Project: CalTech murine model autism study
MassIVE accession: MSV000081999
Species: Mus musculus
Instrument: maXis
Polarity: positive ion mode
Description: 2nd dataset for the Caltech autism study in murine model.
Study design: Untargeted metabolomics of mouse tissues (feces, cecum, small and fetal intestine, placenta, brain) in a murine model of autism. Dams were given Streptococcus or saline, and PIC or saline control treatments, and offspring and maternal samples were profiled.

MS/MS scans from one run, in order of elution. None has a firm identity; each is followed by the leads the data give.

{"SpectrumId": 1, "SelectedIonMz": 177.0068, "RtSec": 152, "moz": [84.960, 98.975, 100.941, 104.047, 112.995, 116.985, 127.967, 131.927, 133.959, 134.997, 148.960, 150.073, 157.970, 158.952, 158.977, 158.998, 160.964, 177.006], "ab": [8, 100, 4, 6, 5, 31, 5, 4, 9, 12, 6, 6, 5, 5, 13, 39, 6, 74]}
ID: Reads as inorganic or metal-containing ion.

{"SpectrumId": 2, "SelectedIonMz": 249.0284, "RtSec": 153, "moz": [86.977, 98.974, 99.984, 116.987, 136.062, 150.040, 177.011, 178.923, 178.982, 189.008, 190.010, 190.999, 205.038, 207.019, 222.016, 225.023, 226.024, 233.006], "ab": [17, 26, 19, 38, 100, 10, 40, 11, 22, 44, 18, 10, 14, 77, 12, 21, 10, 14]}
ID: Neutral losses: HCN to 222.016, CO2 to 205.038, C2H4O2 to 189.008, C5H8O4 to 116.987.

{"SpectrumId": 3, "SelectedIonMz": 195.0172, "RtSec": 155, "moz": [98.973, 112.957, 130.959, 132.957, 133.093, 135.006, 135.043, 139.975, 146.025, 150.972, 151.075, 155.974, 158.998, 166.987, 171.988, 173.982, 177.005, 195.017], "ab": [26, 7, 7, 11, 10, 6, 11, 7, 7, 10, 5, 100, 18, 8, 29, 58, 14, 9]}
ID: Probably not a sample metabolite as such: iron adduct ion, FeC4H13NO4+.

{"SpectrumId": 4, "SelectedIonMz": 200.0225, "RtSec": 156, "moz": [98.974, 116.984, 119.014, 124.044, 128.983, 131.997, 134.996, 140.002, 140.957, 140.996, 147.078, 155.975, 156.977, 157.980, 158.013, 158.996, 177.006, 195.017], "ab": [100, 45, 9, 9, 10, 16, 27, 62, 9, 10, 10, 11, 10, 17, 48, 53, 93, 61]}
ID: Probably not a sample metabolite as such: calcium adduct ion, CaC6H10NO4+.

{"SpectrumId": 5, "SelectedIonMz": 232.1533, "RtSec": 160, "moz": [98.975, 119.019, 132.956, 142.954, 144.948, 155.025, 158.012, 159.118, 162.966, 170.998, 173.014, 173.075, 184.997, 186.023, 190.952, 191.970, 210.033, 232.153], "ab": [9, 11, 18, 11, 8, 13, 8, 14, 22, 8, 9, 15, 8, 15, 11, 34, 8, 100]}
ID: Ion formula probably C11H22NO4+. A better scan would help confirm this. Some main peaks are unassigned, so the spectrum may be mixed.

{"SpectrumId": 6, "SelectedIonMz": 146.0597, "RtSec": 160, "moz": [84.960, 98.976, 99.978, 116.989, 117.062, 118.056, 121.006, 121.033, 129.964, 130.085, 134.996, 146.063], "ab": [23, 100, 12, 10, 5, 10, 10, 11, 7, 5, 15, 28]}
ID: Ion formula probably C9H8NO+. Some main peaks are unassigned, so the spectrum may be mixed.

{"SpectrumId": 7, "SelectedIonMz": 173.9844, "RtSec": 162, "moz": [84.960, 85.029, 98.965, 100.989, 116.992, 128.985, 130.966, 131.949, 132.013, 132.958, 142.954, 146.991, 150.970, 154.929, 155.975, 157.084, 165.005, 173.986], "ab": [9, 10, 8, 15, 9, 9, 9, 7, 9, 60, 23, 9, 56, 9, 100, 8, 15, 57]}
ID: Reads as inorganic or metal-containing ion.

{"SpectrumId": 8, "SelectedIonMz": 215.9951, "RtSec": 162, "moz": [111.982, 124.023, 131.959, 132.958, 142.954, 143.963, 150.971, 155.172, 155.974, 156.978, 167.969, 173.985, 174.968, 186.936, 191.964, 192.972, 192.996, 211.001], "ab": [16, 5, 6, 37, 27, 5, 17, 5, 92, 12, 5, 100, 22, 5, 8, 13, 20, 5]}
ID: Reads as inorganic or metal-containing ion.
